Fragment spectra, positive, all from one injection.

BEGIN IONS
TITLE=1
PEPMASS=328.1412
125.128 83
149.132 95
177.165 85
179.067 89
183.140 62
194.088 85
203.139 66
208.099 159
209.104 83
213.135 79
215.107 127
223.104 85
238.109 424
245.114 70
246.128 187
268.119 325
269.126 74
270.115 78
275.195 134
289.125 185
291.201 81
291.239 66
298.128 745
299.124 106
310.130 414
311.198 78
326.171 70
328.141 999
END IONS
Neutral losses: H2O to 310.130, C2H4O2 to 268.119. Small ions: 149.132 C11H17+. Eluted at 5.5 min.

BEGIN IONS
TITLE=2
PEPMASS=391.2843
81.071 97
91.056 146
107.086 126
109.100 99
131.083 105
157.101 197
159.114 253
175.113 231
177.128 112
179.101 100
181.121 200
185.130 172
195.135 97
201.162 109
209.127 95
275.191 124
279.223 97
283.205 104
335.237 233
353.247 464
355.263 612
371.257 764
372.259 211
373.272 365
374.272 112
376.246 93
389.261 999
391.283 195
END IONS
Ion formula probably C24H39O4+. Eluted at 5.4 min.

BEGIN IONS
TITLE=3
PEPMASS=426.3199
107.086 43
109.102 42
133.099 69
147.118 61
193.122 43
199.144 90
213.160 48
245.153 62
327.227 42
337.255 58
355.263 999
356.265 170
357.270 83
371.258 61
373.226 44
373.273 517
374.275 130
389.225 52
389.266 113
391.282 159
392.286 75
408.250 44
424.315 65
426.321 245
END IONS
[M+NH4]+ of C24H40O5; probably cholic acid, CC(CCC(=O)O)C1CCC2C3C(O)CC4CC(O)CCC4(C)C3CC(O)C12C or a near isomer. Class: Steroids and steroid derivatives. A better scan would help confirm this. Confidence 0.74. Eluted at 5.6 min.
Peaks: m/z 426.321 C24H44NO5+ (precursor); m/z 391.282 C24H39O4+ (loss of H2O + NH3); m/z 373.273 C24H37O3+ (loss of 2 H2O + NH3); m/z 355.263 C24H35O2+ (loss of H9NO3); m/z 193.122 C12H17O2+; m/z 133.099 C10H13+; m/z 109.102 C8H13+; m/z 107.086 C8H11+
Possible structures for C24H40O5 [M+NH4]+ (probability): 0.13 cholic acid, CC(CCC(=O)O)C1CCC2C3C(O)CC4CC(O)CCC4(C)C3CC(O)C12C; 0.05 Muricholic acid, CC(CCC(=O)O)C1CCC2C3C(O)C(O)C4CC(O)CCC4(C)C3CCC12C; 0.04 1,3,12-Trihydroxycholan-24-oic acid, CC(CCC(=O)O)C1CCC2C3CCC4CC(O)CC(O)C4(C)C3CC(O)C12C; 0.78 none of these

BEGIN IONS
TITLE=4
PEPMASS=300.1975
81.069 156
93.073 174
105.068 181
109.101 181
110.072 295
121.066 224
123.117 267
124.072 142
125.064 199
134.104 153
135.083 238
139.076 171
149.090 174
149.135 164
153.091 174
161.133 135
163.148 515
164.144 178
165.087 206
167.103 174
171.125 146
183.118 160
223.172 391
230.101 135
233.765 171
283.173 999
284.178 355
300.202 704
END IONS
Neutral losses: NH3 to 283.173. Small ions: 164.144 C11H18N+, 163.148 C12H19+, 149.090 C5H13N2O3+, 123.117 C9H15+, 109.101 C8H13+. Eluted at 5.5 min.

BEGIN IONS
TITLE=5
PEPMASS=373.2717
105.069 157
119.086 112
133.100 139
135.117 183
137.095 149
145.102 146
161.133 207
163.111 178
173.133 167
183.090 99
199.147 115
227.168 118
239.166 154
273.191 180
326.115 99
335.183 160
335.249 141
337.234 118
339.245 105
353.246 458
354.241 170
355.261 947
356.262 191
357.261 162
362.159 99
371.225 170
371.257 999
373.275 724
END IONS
Ion formula probably C24H37O3+. Eluted at 5.4 min.

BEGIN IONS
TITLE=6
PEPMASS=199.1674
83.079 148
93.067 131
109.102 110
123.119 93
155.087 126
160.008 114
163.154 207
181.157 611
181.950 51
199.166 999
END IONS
A weak lead: FA 12:1, C12H22O2, [M+H]+. Eluted at 5.4 min.

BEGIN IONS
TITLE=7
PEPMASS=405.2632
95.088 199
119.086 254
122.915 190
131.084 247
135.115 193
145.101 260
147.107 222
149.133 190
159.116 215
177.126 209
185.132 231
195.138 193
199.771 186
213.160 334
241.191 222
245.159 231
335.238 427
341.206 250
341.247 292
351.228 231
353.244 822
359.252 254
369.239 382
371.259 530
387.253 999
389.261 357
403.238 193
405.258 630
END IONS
Neutral losses: H2O to 387.253, CH2O2 + H2O to 341.247. Small ions: 159.116 C12H15+, 149.133 C11H17+, 145.101 C11H13+. Eluted at 5.4 min.

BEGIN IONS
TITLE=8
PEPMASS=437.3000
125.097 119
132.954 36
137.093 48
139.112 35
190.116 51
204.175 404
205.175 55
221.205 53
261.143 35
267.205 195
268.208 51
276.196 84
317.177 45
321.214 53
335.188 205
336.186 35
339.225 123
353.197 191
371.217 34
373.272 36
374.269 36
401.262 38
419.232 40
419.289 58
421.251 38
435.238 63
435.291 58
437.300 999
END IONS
Ion formula C24H41N2O5+; adduct and structure open. A better scan would help confirm this. Confidence 0.91. Eluted at 5.6 min.
Peaks: m/z 437.300 C24H41N2O5+ (precursor); m/z 419.289 C24H39N2O4+ (loss of H2O); m/z 374.269 C23H36NO3+ (loss of CH5NO2); m/z 339.225 C18H31N2O4+ (loss of C6H10O); m/z 321.214 C18H29N2O3+; m/z 276.196 C17H26NO2+; m/z 267.205 C15H27N2O2+; m/z 261.143 C11H21N2O5+; m/z 204.175 C14H22N+; m/z 139.112 C9H15O+; m/z 125.097 C8H13O+

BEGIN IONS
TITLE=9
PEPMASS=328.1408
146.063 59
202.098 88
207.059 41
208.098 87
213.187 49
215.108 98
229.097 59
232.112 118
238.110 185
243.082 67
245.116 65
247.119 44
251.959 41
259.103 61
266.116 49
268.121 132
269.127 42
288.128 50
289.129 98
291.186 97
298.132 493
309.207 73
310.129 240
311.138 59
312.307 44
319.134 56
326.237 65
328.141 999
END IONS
Neutral losses: H2O to 310.129, CH2O to 298.132, C2H4O2 to 268.121. Eluted at 5.6 min.

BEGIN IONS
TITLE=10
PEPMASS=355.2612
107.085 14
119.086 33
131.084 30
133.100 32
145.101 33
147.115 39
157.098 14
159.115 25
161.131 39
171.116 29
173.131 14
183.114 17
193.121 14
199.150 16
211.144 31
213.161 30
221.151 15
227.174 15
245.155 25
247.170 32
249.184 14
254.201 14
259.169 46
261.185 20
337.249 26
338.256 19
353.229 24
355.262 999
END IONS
Likely formula C24H38O4 ([M+H-2H2O]+, ion C24H35O2+). Class: Steroids and steroid derivatives. Confidence 0.85. Eluted at 5.6 min.
Peaks: m/z 355.262 C24H35O2+ (precursor); m/z 337.249 C24H33O+ (loss of H2O); m/z 261.185 C17H25O2+ (loss of C7H10); m/z 259.169 C17H23O2+ (loss of C7H12); m/z 249.184 C16H25O2+; m/z 247.170 C16H23O2+; m/z 245.155 C16H21O2+; m/z 221.151 C14H21O2+; m/z 213.161 C16H21+; m/z 193.121 C12H17O2+; m/z 183.114 C14H15+; m/z 173.131 C13H17+; m/z 171.116 C13H15+; m/z 161.131 C12H17+; m/z 147.115 C11H15+; m/z 145.101 C11H13+; m/z 133.100 C10H13+; m/z 131.084 C10H11+; m/z 119.086 C9H11+; m/z 107.085 C8H11+
Possible structures for C24H38O4 [M+H-2H2O]+ (probability): 0.28 Apocholic acid, CC(CCC(=O)O)C1CCC2=C3CCC4CC(O)CCC4(C)C3CC(O)C21C; 0.18 CC(CCC(=O)O)C1CCC2C3C(O)CC4CCC=CC4(C)C3CC(O)C12C; 0.54 none of these

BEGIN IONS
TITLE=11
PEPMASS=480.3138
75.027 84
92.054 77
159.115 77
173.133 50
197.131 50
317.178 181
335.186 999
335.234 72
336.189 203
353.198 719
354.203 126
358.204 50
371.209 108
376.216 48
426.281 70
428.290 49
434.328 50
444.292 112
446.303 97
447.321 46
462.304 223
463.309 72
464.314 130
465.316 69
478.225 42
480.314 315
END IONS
Ion formula probably C27H46NO4S+. A better scan would help confirm this. Eluted at 5.4 min.

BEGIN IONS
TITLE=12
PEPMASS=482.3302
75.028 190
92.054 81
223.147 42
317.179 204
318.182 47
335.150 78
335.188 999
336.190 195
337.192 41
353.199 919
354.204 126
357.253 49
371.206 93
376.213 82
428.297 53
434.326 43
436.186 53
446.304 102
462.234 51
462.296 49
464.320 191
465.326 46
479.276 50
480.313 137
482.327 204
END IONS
Likely formula C27H47NO4S ([M+H]+, ion C27H48NO4S+). Confidence 0.70. Eluted at 5.5 min.
Peaks: m/z 482.327 C27H48NO4S+ (precursor); m/z 464.320 C27H46NO3S+ (loss of H2O); m/z 446.304 C27H44NO2S+ (loss of 2 H2O); m/z 434.326 C26H44NO4+ (loss of CH4S); m/z 428.297 C27H42NOS+ (loss of 3 H2O); m/z 317.179 C16H29O4S+; m/z 223.147 C17H19+
Possible structures for C27H47NO4S [M+H]+ (probability): 0.40 CSCCNC(=O)CCC(C)C1CCC2C3C(O)C(O)C4CC(O)CCC4(C)C3CCC12C; 0.22 CSCCNC(=O)CCC(C)C1CCC2C3C(O)CC4CC(O)CCC4(C)C3CC(O)C12C; 0.38 none of these

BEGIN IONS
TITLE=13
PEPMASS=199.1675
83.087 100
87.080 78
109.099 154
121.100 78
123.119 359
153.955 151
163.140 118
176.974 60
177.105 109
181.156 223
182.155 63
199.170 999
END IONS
Ion formula probably C12H23O2+. A better scan would help confirm this. Eluted at 5.4 min.

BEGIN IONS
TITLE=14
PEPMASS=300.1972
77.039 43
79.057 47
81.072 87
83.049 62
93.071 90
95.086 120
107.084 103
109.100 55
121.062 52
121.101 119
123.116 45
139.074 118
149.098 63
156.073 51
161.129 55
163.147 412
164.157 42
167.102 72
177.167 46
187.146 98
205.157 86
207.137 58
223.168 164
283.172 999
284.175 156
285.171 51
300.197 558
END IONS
Ion formula probably C16H30NO2S+. Confidence 0.78. Eluted at 5.5 min.
Peaks: m/z 300.197 C16H30NO2S+ (precursor); m/z 283.172 C16H27O2S+ (loss of NH3); m/z 223.168 C14H23O2+ (loss of C2H7NS); m/z 207.137 C13H19O2+ (loss of C3H11NS); m/z 205.157 C14H21O+ (loss of C2H9NOS); m/z 187.146 C14H19+; m/z 163.147 C12H19+; m/z 149.098 C7H17OS+; m/z 139.074 C8H11O2+; m/z 123.116 C9H15+; m/z 121.101 C9H13+; m/z 109.100 C8H13+; m/z 107.084 C8H11+; m/z 95.086 C7H11+; m/z 83.049 C5H7O+; m/z 77.039 C6H5+

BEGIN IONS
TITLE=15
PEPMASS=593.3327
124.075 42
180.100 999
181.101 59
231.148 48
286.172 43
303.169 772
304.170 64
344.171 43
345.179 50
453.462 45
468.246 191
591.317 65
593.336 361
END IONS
Tentatively Urobilinogen, CCC1=C(C)C(Cc2[nH]c(Cc3[nH]c(CC4NC(=O)C(C)=C4CC)c(C)c3CCC(=O)O)c(CCC(=O)O)c2C)NC1=O (C33H44N4O6, [M+H]+). Confidence 0.60. Eluted at 5.5 min.
Peaks: m/z 593.336 C33H45N4O6+ (precursor); m/z 468.246 C26H34N3O5+; m/z 345.179 C19H25N2O4+; m/z 303.169 C17H23N2O3+; m/z 231.148 C14H19N2O+; m/z 180.100 C10H14NO2+; m/z 124.075 C7H10NO+
Possible structures for C33H44N4O6 [M+H]+ (probability): 0.60 Urobilinogen, CCC1=C(C)C(Cc2[nH]c(Cc3[nH]c(CC4NC(=O)C(C)=C4CC)c(C)c3CCC(=O)O)c(CCC(=O)O)c2C)NC1=O; 0.06 CCC1=C(C)C(Cc2[nH]c(Cc3[nH]c(CC4NC(=O)C(CC)=C4C)c(C)c3CCC(=O)O)c(CCC(=O)O)c2C)NC1=O; 0.34 none of these

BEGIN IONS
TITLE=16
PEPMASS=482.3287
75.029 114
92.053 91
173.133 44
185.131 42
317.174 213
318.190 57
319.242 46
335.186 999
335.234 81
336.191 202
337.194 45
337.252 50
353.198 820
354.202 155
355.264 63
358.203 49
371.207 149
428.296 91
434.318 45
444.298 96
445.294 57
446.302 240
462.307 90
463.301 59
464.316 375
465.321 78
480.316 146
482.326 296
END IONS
Ion formula C27H48NO4S+; adduct and structure open. A better scan would help confirm this. Eluted at 5.5 min.

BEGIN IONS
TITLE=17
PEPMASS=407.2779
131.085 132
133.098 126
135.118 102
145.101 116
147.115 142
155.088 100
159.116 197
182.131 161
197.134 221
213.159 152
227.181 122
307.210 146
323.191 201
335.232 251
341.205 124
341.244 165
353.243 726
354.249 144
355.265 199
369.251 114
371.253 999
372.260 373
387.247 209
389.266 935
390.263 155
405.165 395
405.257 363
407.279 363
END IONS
Ion formula probably C24H39O5+. A better scan would help confirm this. Eluted at 5.5 min.

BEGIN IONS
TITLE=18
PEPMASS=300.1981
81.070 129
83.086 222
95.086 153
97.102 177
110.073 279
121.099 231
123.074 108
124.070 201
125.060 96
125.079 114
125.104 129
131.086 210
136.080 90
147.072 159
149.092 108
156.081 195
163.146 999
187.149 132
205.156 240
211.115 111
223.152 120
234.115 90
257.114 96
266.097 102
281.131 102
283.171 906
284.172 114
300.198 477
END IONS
Ion formula probably C16H30NO2S+. Confidence 0.78. Eluted at 5.5 min.
Peaks: m/z 300.198 C16H30NO2S+ (precursor); m/z 283.171 C16H27O2S+ (loss of NH3); m/z 223.152 C14H23S+ (loss of C2H7NO2); m/z 211.115 C12H19OS+ (loss of C4H11NO); m/z 136.080 C5H14NOS+; m/z 131.086 C10H11+; m/z 125.060 C7H9O2+; m/z 121.099 C9H13+; m/z 97.102 C7H13+; m/z 95.086 C7H11+; m/z 83.086 C6H11+; m/z 81.070 C6H9+

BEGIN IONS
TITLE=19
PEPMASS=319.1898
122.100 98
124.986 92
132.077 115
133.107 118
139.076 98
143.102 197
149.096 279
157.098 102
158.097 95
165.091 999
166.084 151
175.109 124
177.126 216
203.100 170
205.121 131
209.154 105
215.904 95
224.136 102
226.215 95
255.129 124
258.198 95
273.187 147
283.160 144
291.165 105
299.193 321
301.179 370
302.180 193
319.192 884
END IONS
Neutral losses: H2O to 301.179. Small ions: 158.097 C11H12N+. Eluted at 5.5 min.

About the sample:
Source: Mus musculus
MS platform: maXis
Preparation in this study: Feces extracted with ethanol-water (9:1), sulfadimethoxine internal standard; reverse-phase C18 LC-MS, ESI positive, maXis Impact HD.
Sample: treatment: high-fat diet; method: reverse phase C18, ESI positive, maXis Impact HD; antibiotics: none; time: 5 months; strain: C57Bl/6; extract: ethanol-water (9:1); health: FVB, NASH driven HCC; material: feces
Dataset: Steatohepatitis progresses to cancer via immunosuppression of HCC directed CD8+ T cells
